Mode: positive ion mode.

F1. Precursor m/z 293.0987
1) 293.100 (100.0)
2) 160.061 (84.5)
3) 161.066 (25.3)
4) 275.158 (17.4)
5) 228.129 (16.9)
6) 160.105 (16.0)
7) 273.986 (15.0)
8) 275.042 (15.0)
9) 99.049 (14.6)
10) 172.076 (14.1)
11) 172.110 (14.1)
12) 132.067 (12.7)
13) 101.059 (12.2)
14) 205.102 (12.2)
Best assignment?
Tentatively EDTA, O=C(O)CN(CCN(CC(=O)O)CC(=O)O)CC(=O)O (C10H16N2O8, [M+H]+). Elutes at 46 s.

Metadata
Sample origin: Homo sapiens
MS platform: maXis
Preparation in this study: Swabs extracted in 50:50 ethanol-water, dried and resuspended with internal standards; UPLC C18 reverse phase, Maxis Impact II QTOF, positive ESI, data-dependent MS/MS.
Run details: time: Week 9; method: reverse phase C18, positive ESI, Maxis Impact II; material: skin swab, armpit; clinical group: healthy
Dataset: Lululemon clothes study
Keywords: clothes, beauty
